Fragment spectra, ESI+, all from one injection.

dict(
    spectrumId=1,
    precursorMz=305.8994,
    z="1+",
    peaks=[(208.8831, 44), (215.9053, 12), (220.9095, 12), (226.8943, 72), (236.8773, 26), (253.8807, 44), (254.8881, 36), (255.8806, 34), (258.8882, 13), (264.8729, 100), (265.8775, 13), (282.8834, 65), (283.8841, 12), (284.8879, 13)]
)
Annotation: Reads as inorganic or metal-containing ion. (p = 0.80). Retention time: 7.9 min.

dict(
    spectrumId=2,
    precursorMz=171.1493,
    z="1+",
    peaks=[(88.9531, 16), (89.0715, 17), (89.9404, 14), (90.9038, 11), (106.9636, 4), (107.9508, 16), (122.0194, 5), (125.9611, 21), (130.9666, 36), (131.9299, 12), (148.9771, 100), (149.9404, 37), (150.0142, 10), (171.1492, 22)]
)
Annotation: Ion formula probably C9H19N2O+. This spectrum alone may not be enough to confirm it. Some main peaks are unassigned, so the spectrum may be mixed. Retention time: 8.0 min.

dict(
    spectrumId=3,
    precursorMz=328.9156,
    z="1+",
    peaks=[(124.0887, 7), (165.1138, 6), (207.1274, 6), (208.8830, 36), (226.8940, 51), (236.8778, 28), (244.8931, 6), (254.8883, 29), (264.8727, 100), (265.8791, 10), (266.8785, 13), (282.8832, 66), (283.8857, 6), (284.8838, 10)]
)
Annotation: Reads as inorganic or metal-containing ion. (p = 0.80). Retention time: 8.0 min.

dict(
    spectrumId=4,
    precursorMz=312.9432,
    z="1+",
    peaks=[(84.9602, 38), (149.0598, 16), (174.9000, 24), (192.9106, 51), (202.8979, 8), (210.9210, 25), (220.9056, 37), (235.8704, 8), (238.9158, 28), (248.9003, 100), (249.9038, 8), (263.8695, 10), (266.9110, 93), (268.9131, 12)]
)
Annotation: Reads as inorganic or metal-containing ion. (p = 0.80). Retention time: 8.0 min.

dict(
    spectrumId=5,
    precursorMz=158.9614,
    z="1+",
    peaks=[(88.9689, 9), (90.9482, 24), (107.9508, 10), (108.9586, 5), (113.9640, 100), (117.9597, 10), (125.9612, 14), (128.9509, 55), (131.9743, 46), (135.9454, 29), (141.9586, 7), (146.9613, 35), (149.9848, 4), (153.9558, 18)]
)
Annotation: Reads as inorganic or metal-containing ion. (p = 0.80). Retention time: 8.0 min.

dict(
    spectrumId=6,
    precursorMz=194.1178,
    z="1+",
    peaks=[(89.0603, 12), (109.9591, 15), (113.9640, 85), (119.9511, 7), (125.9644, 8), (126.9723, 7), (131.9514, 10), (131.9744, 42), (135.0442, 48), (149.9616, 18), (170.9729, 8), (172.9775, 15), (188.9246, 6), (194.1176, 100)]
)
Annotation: Ion formula probably C11H16NO2+. Some main peaks are unassigned, so the spectrum may be mixed. Retention time: 8.0 min.

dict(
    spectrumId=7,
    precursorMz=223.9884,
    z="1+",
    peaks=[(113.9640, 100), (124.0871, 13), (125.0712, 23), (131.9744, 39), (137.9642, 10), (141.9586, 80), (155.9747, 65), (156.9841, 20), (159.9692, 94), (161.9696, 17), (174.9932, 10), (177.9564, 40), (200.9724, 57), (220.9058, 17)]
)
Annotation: Reads as inorganic or metal-containing ion. (p = 0.80). Retention time: 8.0 min.

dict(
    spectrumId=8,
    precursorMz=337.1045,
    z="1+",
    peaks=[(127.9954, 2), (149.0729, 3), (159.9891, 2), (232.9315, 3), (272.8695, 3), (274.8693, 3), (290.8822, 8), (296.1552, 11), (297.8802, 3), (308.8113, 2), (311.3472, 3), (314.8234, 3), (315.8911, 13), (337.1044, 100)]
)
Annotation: Ion formula C18H18NaO5+; adduct and structure open. Another ion of the same compound would help confirm this. Retention time: 8.0 min.

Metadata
Listed for the study as a whole: Homo sapiens, environmental samples
Instrument: Orbitrap (Q-Exactive)
Study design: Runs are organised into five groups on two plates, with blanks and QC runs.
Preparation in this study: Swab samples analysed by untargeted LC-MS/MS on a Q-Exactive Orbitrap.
Material: swab
